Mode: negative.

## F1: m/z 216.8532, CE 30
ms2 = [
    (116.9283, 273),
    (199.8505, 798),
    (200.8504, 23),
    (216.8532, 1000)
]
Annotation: Likely inorganic or metal-containing ion. RT = 4.9 min

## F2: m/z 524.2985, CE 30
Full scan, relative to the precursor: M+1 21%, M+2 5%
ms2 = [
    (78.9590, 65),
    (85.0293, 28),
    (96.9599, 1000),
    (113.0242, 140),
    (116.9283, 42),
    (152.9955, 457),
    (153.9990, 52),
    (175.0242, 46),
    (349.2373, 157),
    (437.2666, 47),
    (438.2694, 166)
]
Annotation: Peaks explained: 349.2373 C21H33O4-, 152.9955 C3H6O5P-, 113.0242 C5H5O3-, 78.9590 O3P-. The ion is C24H47NO9P-. Some main peaks are unassigned, so the spectrum may be mixed. RT = 4.9 min

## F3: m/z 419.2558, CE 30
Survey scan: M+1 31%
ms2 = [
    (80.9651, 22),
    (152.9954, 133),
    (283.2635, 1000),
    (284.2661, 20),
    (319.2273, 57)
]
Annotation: Tentatively CPA(18:0/0:0), CCCCCCCCCCCCCCCCCC(=O)OCC1COP(=O)(O)O1 or a related isomer (C21H41O6P, [M-H]-). Class: Glycerophospholipids. RT = 4.9 min.
Chance of each structure for C21H41O6P [M-H]-: CPA(18:0/0:0), CCCCCCCCCCCCCCCCCC(=O)OCC1COP(=O)(O)O1 (0.59); something else (0.41)

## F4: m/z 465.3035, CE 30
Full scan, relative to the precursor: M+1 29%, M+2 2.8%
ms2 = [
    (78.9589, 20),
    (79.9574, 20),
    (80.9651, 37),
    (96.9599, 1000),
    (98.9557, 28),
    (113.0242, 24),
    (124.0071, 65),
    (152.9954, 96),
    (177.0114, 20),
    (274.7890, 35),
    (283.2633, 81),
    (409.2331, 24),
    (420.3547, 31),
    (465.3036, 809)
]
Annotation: Likely cholesterol sulfate, CC(C)CCCC(C)C1CCC2C3CC=C4CC(OS(=O)(=O)O)CCC4(C)C3CCC12C or a close isomer (C27H46O4S, [M-H]-). Class: Steroids and steroid derivatives. This scan alone may not settle the call. RT = 5.0 min.
Chance of each structure for C27H46O4S [M-H]-: cholesterol sulfate, CC(C)CCCC(C)C1CCC2C3CC=C4CC(OS(=O)(=O)O)CCC4(C)C3CCC12C (0.38); CC(CCC(C)(C)C)C1CCC2C3CC=C4CC(OS(=O)(=O)O)CCC4(C)C3CCC12C (0.04); CC(C)CCCC(C)C1CC2C3CC=C4CC(OS(=O)(=O)O)CCC4(C)C3CCC2(C)C1 (0.03); CC(C)CCCC(C)C1CCC2C3CC=C4CCCC(OS(=O)(=O)O)C4(C)C3CCC12C (0.03); something else (0.52)

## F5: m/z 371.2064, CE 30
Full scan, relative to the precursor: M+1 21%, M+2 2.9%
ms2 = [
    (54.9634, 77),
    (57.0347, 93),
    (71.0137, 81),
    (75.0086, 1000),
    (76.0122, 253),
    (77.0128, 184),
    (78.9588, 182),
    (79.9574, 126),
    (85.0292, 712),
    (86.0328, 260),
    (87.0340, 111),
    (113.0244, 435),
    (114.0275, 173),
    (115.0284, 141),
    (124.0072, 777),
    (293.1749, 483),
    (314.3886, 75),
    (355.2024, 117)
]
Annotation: Ion C19H31O7-, likely [M-H]- of C19H32O7; structure open. This scan alone may not settle the call. RT = 4.9 min

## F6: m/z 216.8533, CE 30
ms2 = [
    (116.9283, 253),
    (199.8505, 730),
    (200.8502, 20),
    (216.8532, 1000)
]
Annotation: Likely inorganic or metal-containing ion. RT = 4.9 min

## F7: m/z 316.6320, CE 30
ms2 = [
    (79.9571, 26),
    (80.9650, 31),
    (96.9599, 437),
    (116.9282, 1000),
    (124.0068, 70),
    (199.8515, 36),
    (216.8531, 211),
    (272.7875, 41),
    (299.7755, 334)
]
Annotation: Likely inorganic or metal-containing ion. The spectrum may be mixed. RT = 5.0 min

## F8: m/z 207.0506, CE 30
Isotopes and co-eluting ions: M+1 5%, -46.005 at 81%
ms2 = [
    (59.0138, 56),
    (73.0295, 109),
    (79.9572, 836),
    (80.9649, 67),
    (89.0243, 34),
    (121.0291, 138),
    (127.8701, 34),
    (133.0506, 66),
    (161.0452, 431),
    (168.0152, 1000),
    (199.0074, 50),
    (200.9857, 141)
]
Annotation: Fragment formulas: 161.0452 C6H9O5-, 133.0506 C5H9O4-, 73.0295 C3H5O2-, 59.0138 C2H3O2-. The ion is C7H11O7-. Some main peaks are unassigned, so the spectrum may be mixed. RT = 4.9 min

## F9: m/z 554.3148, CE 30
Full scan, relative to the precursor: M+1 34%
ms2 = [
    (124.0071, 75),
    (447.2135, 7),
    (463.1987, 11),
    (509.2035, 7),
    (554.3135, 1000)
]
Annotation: Ion C29H48NO7S-, likely [M-H]- of C29H49NO7S; structure open. Class: Steroids and steroid derivatives. RT = 4.9 min

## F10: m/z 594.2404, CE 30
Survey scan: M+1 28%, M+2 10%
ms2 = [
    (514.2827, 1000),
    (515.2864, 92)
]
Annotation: Ion C26H44NO10S2-, likely [M-H]- of C26H45NO10S2; structure open. Class: Steroids and steroid derivatives. RT = 4.9 min.
Chance of each structure for C26H45NO10S2 [M-H]-: CC(CCC(=O)NCCS(=O)(=O)O)C1CCC2C3C(OS(=O)(=O)O)CC4CC(O)CCC4(C)C3CC(O)C12C (0.12); CC(CCC(=O)NCCS(=O)(=O)O)C1CCC2C3C(OS(=O)(=O)O)C(O)C4CC(O)CCC4(C)C3CCC12C (0.10); 3-Sulfocholyltaurine, CC(CCC(=O)NCCS(=O)(=O)O)C1CCC2C3C(O)CC4CC(OS(=O)(=O)O)CCC4(C)C3CC(O)C12C (0.10); something else (0.68)

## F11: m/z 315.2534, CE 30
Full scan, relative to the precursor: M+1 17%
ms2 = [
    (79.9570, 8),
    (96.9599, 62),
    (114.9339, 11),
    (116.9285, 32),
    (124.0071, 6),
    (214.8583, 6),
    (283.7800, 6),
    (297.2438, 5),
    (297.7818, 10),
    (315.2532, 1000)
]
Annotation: Ion C18H35O4-, likely [M-H]- of C18H36O4; structure open. RT = 5.0 min

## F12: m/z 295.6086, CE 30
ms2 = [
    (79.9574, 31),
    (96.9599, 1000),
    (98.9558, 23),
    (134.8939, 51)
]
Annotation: Likely inorganic or metal-containing ion. RT = 4.9 min

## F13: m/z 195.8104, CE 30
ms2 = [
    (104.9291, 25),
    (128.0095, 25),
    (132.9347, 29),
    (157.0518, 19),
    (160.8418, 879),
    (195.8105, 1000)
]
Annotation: Likely inorganic or metal-containing ion. RT = 4.9 min

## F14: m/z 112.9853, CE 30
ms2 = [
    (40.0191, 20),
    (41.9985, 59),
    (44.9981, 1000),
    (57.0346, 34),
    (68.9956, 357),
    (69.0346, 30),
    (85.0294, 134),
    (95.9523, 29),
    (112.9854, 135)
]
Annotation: The ion is C2F3O2-. Some main peaks are unassigned, so the spectrum may be mixed. RT = 5.0 min

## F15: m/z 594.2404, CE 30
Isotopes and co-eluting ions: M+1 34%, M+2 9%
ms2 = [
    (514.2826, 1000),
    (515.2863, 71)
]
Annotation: Ion C26H44NO10S2-, likely [M-H]- of C26H45NO10S2; structure open. Class: Steroids and steroid derivatives. RT = 4.8 min.
Chance of each structure for C26H45NO10S2 [M-H]-: CC(CCC(=O)NCCS(=O)(=O)O)C1CCC2C3C(OS(=O)(=O)O)CC4CC(O)CCC4(C)C3CC(O)C12C (0.12); CC(CCC(=O)NCCS(=O)(=O)O)C1CCC2C3C(OS(=O)(=O)O)C(O)C4CC(O)CCC4(C)C3CCC12C (0.10); 3-Sulfocholyltaurine, CC(CCC(=O)NCCS(=O)(=O)O)C1CCC2C3C(O)CC4CC(OS(=O)(=O)O)CCC4(C)C3CC(O)C12C (0.10); something else (0.68)

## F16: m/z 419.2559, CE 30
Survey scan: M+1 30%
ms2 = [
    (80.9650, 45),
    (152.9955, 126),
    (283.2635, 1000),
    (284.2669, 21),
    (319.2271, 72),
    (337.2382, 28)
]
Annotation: Fragments: 319.2271 C20H31O3-, 283.2635 C18H35O2-, 152.9955 C3H6O5P-. Tentatively CPA(18:0/0:0), CCCCCCCCCCCCCCCCCC(=O)OCC1COP(=O)(O)O1 or a related isomer (C21H41O6P, [M-H]-). Class: Glycerophospholipids. RT = 5.0 min.
Chance of each structure for C21H41O6P [M-H]-: CPA(18:0/0:0), CCCCCCCCCCCCCCCCCC(=O)OCC1COP(=O)(O)O1 (0.59); something else (0.41)

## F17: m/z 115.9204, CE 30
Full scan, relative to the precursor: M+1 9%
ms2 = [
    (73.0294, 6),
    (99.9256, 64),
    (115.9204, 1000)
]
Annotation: Likely inorganic or metal-containing ion. This scan alone may not settle the call. RT = 4.9 min

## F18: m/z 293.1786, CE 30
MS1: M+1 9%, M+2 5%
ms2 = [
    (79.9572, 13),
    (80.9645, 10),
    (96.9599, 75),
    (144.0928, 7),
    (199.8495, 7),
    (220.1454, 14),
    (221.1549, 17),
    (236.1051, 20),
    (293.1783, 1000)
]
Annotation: Peaks explained: 221.1549 C14H21O2-, 96.9599 HO4S-, 80.9645 HO3S-. Tentatively Myristyl sulfate, CCCCCCCCCCCCCCOS(=O)(=O)O or a related isomer (C14H30O4S, [M-H]-). Class: Organic sulfuric acids and derivatives. RT = 5.0 min.
Chance of each structure for C14H30O4S [M-H]-: Myristyl sulfate, CCCCCCCCCCCCCCOS(=O)(=O)O (0.50); sodium-tetradecyl-sulfate, CCCCC(CC)CCC(CC(C)C)OS(=O)(=O)O (0.11); something else (0.39)

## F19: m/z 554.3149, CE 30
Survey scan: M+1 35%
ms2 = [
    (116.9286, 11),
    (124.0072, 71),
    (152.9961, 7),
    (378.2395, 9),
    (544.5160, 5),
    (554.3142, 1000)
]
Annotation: Ion C29H48NO7S-, likely [M-H]- of C29H49NO7S; structure open. This scan alone may not settle the call. RT = 5.0 min

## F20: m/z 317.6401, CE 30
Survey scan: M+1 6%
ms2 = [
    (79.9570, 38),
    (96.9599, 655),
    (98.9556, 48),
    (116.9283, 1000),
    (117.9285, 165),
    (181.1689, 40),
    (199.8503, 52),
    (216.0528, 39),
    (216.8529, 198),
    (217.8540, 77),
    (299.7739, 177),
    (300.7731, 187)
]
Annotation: Likely inorganic or metal-containing ion. RT = 5.0 min

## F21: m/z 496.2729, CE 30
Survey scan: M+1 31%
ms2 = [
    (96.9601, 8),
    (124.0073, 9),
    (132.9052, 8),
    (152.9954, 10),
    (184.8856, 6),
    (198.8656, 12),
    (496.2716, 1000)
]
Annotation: Tentative composition C26H42NO6S-. This ion alone may not settle the call. RT = 4.8 min

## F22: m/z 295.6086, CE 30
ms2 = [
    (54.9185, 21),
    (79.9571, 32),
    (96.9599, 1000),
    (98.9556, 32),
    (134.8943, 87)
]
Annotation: Likely inorganic or metal-containing ion. RT = 5.0 min

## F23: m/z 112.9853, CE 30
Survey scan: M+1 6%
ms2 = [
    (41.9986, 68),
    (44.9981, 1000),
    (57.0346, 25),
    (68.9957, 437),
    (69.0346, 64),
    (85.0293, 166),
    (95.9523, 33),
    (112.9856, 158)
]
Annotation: The ion is C2F3O2-. Some main peaks are unassigned, so the spectrum may be mixed. RT = 4.9 min

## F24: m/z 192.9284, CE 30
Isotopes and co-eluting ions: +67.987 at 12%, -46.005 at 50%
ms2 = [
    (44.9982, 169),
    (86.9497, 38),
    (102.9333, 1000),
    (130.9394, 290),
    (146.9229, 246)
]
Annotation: Likely inorganic or metal-containing ion. RT = 5.0 min

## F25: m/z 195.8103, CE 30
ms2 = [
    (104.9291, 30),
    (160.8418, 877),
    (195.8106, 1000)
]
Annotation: Likely inorganic or metal-containing ion. This scan alone may not settle the call. RT = 4.9 min

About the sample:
Sample origin: Mus musculus
MS platform: Thermo Orbitrap Exploris 120
Preparation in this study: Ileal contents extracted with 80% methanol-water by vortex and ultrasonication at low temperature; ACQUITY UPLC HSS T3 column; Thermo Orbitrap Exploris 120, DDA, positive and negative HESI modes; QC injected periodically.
Study design: Young mice were gavaged with sodium fluoride at low or high dose or with saline for 8 weeks to test how fluoride affects the intestinal barrier and gut microbiota. Ileal contents were profiled by untargeted metabolomics to link metabolite changes to barrier and cytoskeleton effects.
Sample: dose: 12 mg/kg; material: ileal contents; time: 8 weeks; treatment: sodium fluoride (gavage); extract: 80% methanol-water; strain: C57BL/6J
Title: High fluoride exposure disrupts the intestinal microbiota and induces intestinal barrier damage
